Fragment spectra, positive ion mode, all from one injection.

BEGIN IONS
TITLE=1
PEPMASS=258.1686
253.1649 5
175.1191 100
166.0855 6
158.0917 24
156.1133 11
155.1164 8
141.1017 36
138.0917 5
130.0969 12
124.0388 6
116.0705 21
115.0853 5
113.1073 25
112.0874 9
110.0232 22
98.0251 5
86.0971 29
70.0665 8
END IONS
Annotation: Ion formula probably C13H24NO4+. This spectrum alone may not be enough to confirm it. Estimated probability 0.63. Observed at 127 s.
Ranked candidates for C13H23NO4 [M+H]+: 22% 4-oxo-4-(2,2,6,6-tetramethylpiperidin-4-yl)oxybutanoic acid, CC1(C)CC(OC(=O)CCC(=O)O)CC(C)(C)N1 | 78% none of these
Peaks: 86.0971 = C5H12N+ (C8H12O4 lost) | 110.0232 = C5H4NO2+ (C8H20O2 lost) | 116.0705 = C5H10NO2+ (C8H14O2 lost) | 124.0388 = C6H6NO2+ (C7H18O2 lost) | 138.0917 = C8H12NO+ (C5H12O3 lost)

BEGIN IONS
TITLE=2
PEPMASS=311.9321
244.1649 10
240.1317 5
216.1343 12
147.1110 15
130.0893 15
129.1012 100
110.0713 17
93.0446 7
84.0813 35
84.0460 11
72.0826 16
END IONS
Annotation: Low-mass fragments fit 93.0446 C5H5N2+, 84.0813 C5H10N+. Commonly read as 84.0813 (lysine or pipecolate immonium), though other structures fit. No formula scored well. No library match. Observed at 127 s.

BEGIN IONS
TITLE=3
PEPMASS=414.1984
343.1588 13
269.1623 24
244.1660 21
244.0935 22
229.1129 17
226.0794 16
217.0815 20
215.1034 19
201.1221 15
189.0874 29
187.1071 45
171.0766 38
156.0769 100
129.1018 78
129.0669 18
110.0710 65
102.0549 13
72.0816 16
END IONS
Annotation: Ion formula probably C17H28N5O7+. This spectrum alone may not be enough to confirm it. Estimated probability 0.64. Observed at 128 s.
Peaks: 72.0816 = C4H10N+ | 102.0549 = C4H8NO2+ | 110.0710 = C5H8N3+ | 156.0769 = C6H10N3O2+ | 171.0766 = C7H11N2O3+ | 187.1071 = C8H15N2O3+ | 189.0874 = C7H13N2O4+ | 201.1221 = C9H17N2O3+ | 215.1034 = C9H15N2O4+ (C8H13N3O3 lost) | 217.0815 = C8H13N2O5+ (C9H15N3O2 lost) | 229.1129 = C5H17N4O6+ (C12H11NO lost) | 244.1660 = C11H22N3O3+ (C6H6N2O4 lost) | 343.1588 = C14H23N4O6+ (C3H5NO lost)

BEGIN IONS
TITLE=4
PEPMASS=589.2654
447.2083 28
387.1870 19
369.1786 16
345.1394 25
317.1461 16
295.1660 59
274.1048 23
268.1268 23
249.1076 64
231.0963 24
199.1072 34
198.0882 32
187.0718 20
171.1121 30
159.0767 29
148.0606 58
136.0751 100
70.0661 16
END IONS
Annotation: No formula scored well. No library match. Observed at 132 s.

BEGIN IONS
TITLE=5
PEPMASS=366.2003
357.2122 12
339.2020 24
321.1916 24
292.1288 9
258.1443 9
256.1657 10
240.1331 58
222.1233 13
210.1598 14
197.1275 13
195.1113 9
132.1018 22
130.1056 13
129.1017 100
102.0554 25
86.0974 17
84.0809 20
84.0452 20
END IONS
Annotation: Low-mass fragments fit 132.1018 C6H14NO2+, 102.0554 C4H8NO2+, 84.0809 C5H10N+. Commonly read as 84.0809 (lysine or pipecolate immonium), though other structures fit. No formula scored well. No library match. Observed at 135 s.

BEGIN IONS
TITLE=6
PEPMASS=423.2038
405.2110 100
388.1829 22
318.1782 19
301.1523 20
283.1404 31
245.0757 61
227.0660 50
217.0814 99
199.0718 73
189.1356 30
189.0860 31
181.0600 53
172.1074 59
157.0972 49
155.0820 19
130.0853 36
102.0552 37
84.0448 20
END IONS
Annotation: Low-mass fragments fit 172.1074 C7H14N3O2+, 102.0552 C4H8NO2+, 84.0448 C4H6NO+. Commonly read as 84.0448 (glutamate or glutamine fragment), though other structures fit. No formula scored well. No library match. Observed at 135 s.

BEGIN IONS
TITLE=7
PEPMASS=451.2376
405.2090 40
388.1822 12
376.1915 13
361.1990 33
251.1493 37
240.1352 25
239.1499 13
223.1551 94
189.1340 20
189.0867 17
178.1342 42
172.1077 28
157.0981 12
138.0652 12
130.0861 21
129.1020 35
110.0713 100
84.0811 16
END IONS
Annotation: Low-mass fragments fit 138.0652 C6H8N3O+, 130.0861 C6H12NO2+, 84.0811 C5H10N+. Commonly read as 84.0811 (lysine or pipecolate immonium), though other structures fit. No formula scored well. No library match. Observed at 138 s.

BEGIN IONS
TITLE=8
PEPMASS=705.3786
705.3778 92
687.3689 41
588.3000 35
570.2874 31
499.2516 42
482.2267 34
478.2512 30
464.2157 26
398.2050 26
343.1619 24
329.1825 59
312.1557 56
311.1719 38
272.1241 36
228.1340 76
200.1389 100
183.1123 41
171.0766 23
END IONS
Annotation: Likely formula C29H52N8O12 ([M+H]+, ion C29H53N8O12+). Estimated probability 0.88. Observed at 139 s.
Peaks: 171.0766 = C7H11N2O3+ | 183.1123 = C9H15N2O2+ | 200.1389 = C9H18N3O2+ | 228.1340 = C10H18N3O3+ | 398.2050 = C19H30N2O7+• | 482.2267 = C26H32N3O6+ | 687.3689 = C29H51N8O11+ (H2O lost) | 705.3778 = C29H53N8O12+ (precursor)

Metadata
Organism: Mus musculus
Acquired on: impact
Sample: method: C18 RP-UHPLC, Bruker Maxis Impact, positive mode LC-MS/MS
